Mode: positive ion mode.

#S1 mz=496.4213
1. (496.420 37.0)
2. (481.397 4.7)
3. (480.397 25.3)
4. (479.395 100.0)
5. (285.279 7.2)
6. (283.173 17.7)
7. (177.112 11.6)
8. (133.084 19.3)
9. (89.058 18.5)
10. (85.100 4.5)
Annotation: Tentative composition C26H58NO7+. This scan alone may not settle the call. Retention 7.3 min.

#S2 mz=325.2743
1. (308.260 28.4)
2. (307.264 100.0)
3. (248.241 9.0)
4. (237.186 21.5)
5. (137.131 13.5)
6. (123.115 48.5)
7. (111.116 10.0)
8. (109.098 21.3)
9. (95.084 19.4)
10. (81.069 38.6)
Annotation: The ion is C20H37O3+. Retention 7.1 min.

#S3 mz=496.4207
1. (496.418 37.5) C26H58NO7+ precursor
2. (481.402 7.1)
3. (480.397 19.7)
4. (479.394 100.0) C26H55O7+
5. (285.278 8.6)
6. (284.176 6.8)
7. (283.176 21.4)
8. (177.110 14.9)
9. (133.084 24.8)
10. (89.058 28.1)
Annotation: Tentative composition C26H58NO7+. This scan alone may not settle the call. Confidence 0.73. Retention 7.3 min.
Candidates for C26H54O7 [M+NH4]+, with the chance of each: 3,6,9,12,15,18-Hexaoxadotriacontan-1-ol, CCCCCCCCCCCCCCOCCOCCOCCOCCOCCOCCO 0.29; something else 0.71

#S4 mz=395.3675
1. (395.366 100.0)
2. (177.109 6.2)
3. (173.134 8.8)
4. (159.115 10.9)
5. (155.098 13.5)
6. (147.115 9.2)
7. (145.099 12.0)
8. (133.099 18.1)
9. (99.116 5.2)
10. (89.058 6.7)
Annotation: Tentative composition C29H47+. Retention 7.2 min.

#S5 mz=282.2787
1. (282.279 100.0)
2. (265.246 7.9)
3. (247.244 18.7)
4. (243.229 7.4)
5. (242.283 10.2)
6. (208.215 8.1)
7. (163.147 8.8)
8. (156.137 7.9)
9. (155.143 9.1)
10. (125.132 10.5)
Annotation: The ion is C18H36NO+. Retention 7.3 min.

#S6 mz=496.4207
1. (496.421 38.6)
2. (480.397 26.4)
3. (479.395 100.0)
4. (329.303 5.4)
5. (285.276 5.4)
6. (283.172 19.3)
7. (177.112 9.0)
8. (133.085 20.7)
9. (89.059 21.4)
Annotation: Tentative composition C26H58NO7+. This scan alone may not settle the call. Retention 7.3 min.

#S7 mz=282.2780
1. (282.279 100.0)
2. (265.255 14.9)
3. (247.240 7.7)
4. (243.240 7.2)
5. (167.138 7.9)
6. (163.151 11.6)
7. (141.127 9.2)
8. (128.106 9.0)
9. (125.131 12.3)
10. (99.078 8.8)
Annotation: The ion is C18H36NO+. Retention 7.2 min.

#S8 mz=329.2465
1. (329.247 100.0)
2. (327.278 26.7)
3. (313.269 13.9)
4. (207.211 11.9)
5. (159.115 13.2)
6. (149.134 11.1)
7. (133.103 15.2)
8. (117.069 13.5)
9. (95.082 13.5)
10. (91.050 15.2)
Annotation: Tentative composition C22H33O2+. Retention 7.2 min.

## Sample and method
Source: Homo sapiens
MS platform: maXis
Study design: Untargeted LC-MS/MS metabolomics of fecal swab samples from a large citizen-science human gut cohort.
Clinical group: unhealthy (not otherwise specified)
Extract: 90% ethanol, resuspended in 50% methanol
Material: feces
Title: AmericanGut3K dataset
